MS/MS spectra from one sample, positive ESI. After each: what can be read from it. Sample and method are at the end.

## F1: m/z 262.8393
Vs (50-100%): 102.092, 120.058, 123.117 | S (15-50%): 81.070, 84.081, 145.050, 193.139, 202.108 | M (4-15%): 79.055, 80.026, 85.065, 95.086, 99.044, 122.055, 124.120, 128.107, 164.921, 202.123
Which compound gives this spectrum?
Formula: undetermined. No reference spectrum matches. RT 465 s.

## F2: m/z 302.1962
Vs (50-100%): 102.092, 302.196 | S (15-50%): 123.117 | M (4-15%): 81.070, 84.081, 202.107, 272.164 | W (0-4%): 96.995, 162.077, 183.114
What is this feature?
Main product ions: 123.117 C9H15+, 102.092 C5H12NO+, 84.081 C5H10N+, 81.070 C6H9+. [M+H]+ of C15H27NO5; best candidate, uncertain: CC1(C)CC(OC(=O)CCC(=O)O)CC(C)(C)N1CCO. RT 447 s.
Candidates for C15H27NO5 [M+H]+, with the chance of each: CC1(C)CC(OC(=O)CCC(=O)O)CC(C)(C)N1CCO 64%; CC1(C)CC(O)CC(C)(C)N1CCOC(=O)CCC(=O)O 5%; CCON1C(C)(C)CC(OC(=O)CCC(=O)O)CC1(C)C 4%; CC(O)N1C(C)(C)CC(OC(=O)CCC(=O)O)CC1(C)C 3%; something else 24%

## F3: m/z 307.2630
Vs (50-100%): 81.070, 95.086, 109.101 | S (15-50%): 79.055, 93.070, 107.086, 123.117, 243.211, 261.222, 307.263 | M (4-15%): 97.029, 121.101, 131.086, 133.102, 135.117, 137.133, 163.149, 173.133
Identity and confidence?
Precursor loses C2H6O to 261.222. Ion C20H35O2+, likely [M+H]+ of C20H34O2; structure open. Likely class: Fatty Acyls. RT 455 s.

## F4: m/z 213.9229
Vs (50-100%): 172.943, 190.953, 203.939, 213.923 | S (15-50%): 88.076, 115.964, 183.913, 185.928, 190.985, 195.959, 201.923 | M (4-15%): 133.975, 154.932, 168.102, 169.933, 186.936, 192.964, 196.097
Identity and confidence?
Likely inorganic or metal-containing ion. RT 349 s.

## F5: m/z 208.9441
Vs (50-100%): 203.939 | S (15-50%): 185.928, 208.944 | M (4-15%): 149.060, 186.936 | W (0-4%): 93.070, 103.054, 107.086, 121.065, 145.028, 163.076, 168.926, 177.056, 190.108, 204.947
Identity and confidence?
Likely inorganic or metal-containing ion. RT 301 s.

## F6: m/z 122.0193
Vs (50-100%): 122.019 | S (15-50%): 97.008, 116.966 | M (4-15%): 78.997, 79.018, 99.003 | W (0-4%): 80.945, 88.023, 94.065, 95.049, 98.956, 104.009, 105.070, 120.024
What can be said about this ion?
Formula: undetermined. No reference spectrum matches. RT 267 s.

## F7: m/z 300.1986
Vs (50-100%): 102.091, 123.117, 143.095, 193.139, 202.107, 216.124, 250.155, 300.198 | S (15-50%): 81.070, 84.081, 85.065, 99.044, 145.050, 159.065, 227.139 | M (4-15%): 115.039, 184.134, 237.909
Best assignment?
Fragments with one fitting formula: 123.117 C9H15+, 84.081 C5H10N+, 81.070 C6H9+. Possible markers: 84.081 (lysine or pipecolate immonium). Formula: undetermined. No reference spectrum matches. RT 448 s.

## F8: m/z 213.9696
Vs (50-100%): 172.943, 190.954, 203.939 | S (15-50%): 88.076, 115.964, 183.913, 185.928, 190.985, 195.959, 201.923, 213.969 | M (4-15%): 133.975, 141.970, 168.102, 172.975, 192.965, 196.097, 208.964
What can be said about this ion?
Likely inorganic or metal-containing ion. RT 180 s.

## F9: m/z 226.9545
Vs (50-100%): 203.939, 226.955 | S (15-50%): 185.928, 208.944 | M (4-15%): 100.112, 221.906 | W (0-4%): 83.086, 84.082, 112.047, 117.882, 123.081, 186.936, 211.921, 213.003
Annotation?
Likely inorganic or metal-containing ion. RT 239 s.

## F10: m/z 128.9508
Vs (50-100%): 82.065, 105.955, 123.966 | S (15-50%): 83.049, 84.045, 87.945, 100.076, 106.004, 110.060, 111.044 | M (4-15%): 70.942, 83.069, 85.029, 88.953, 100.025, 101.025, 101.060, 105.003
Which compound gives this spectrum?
Formula: undetermined. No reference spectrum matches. RT 257 s.

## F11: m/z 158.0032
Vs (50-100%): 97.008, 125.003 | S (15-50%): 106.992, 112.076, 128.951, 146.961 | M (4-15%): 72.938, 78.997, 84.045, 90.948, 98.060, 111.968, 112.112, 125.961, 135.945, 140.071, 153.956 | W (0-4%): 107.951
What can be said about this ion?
Formula: undetermined. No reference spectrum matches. RT 358 s.

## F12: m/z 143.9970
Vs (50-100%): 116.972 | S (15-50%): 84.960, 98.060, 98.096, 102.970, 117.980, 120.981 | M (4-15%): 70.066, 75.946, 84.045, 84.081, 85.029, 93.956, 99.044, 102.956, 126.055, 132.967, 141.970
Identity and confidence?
Likely inorganic or metal-containing ion. A better scan would help confirm this. RT 229 s.

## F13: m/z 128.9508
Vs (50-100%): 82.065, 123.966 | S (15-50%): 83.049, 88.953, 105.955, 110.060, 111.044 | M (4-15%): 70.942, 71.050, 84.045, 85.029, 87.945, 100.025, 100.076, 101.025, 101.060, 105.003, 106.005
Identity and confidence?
Formula: undetermined. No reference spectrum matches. RT 204 s.

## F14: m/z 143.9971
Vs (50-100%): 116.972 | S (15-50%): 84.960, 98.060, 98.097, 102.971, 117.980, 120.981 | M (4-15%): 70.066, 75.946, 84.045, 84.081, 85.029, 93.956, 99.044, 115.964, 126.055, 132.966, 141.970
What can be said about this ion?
Likely inorganic or metal-containing ion. A better scan would help confirm this. RT 177 s.

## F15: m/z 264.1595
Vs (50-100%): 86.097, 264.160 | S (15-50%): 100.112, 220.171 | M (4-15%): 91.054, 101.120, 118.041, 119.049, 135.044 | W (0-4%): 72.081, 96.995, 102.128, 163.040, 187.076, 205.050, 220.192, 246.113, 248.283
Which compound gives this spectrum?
Precursor loses CO2 to 220.171. Tentative composition C15H22NO3+. RT 444 s.

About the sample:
Acquired on: Q Exactive
Run type: blank
Method: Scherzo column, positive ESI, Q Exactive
Title: Tomato Endophyte Positive Mode
Tags: Tomato, Endophyte
Repository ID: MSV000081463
